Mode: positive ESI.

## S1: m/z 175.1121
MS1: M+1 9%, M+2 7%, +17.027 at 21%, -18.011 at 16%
**M 10 to 30%** 147.117 [C11H15+ (loss of CO)] / 133.061 / 147.081 [C10H11O+ (loss of C2H4)] / 129.975 / 78.005
**S 30 to 70%** 119.086 [C9H11+ (loss of C3H4O)] / 133.101 [C10H13+ (loss of C2H2O)]
**VS over 70%** 175.112 [C12H15O+ (precursor)]
-> Ion formula probably C12H15O+. Estimated probability 0.68. Retention time: 4.0 min. Collision energy 30.
Structure candidates for C12H14O [M+H]+, most likely first: 1,2-dimethylspiro[3.6]deca-5,7,9-trien-3-one, CC1C(=O)C2(C=CC=CC=C2)C1C 20%; 11-methylbicyclo[4.4.1]undeca-3,7,9-trien-2-one, CC1C2C=CC=CC1C(=O)C=CC2 7%; 5-prop-1-en-2-ylnona-2,3,5,7-tetraenal, C=C(C)C(C=C=CC=O)=CC=CC 6%; 2-[(1S,5S,6R)-5-tricyclo[4.4.0.01,5]dec-7-enyl]ethenone, O=C=CC12CCCC13CCC=CC23 4%; something else 63%

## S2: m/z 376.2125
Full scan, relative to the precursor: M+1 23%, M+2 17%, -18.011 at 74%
**W up to 10%** 92.104 / 299.159 / 173.097 [C12H13O+] / 342.165 / 109.979 / 160.913
**M 10 to 30%** 161.096 [C11H13O+]
**S 30 to 70%** 209.117 / 135.081 [C9H11O+]
**VS over 70%** 191.107 [C12H15O2+ from *C(C)(C)c1ccc(OCC2CO2)cc1]
-> [M+NH4]+ of C21H26O5, probably Bisphenol A (2,3-dihydroxypropyl) glycidyl ether, CC(C)(c1ccc(OCC(O)CO)cc1)c1ccc(OCC2CO2)cc1. Class: Benzene and substituted derivatives. Estimated probability 0.88. Retention time: 4.1 min. Collision energy 30.
Structure candidates for C21H26O5 [M+NH4]+, most likely first: Bisphenol A (2,3-dihydroxypropyl) glycidyl ether, CC(C)(c1ccc(OCC(O)CO)cc1)c1ccc(OCC2CO2)cc1 88%; something else 12%

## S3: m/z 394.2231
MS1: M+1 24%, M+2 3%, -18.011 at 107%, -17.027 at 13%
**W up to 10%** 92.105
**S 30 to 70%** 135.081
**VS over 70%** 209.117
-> Ion formula probably C21H32NO6+. A better scan would help confirm this. Retention time: 4.1 min. Collision energy 30.

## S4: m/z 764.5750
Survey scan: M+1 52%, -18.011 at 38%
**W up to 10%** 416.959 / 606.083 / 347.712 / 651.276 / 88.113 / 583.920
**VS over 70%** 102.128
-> Low-mass fragments fit 102.128 C6H16N+, 88.113 C5H14N+. Retention time: 4.1 min. Collision energy 30.

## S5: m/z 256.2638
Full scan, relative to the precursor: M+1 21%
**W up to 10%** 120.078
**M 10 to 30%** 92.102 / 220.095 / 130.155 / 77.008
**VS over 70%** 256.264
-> Ion formula probably C16H34NO+. A better scan would help confirm this. Retention time: 4.1 min. Collision energy 30.

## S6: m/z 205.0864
**W up to 10%** 159.117 / 121.102 [C9H13+ (loss of C3O3)]
**S 30 to 70%** 57.071 [C4H9+]
**VS over 70%** 149.024 [C8H5O3+ (loss of C4H8)]
-> Tentatively Monobutyl phthalate, CCCCOC(=O)c1ccccc1C(=O)O or a related isomer (C12H14O4, [M+H-H2O]+). Class: Benzene and substituted derivatives. Estimated probability 0.63. The spectrum may be mixed. Retention time: 4.1 min. Collision energy 30.
Structure candidates for C12H14O4 [M+H-H2O]+, most likely first: Monobutyl phthalate, CCCCOC(=O)c1ccccc1C(=O)O 48%; something else 52%

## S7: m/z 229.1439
**S 30 to 70%** 153.138 / 101.060 [C5H9O2+] / 98.021 / 64.945
**VS over 70%** 123.081 [C8H11O+] / 169.086 [C9H13O3+ (loss of C3H8O)] / 92.105 / 109.065 [C7H9O+]
-> Ion C12H21O4+, likely [M+H]+ of C12H20O4; structure open. A better scan would help confirm this. Estimated probability 0.86. The spectrum may be mixed. Retention time: 4.1 min. Collision energy 30.

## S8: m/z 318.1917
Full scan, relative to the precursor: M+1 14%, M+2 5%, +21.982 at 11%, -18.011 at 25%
**S 30 to 70%** 97.066 [C6H9O+] / 115.076 [C6H11O2+] / 101.060 [C5H9O2+]
**VS over 70%** 99.044 [C5H7O2+]
-> Ion formula probably C15H28NO6+. A better scan would help confirm this. Estimated probability 0.87. Retention time: 4.1 min. Collision energy 30.

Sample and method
Species: Homo sapiens
Acquired on: Thermo Q Exactive Orbitrap
Sample: strain: A375; extract: methanol; method: positive ion mode, C18 reversed phase; material: melanoma cells; chromatography: Reversed phase; Phenomenex Kinetex C18 (30 x 2.1mm,1.7 um)
Project: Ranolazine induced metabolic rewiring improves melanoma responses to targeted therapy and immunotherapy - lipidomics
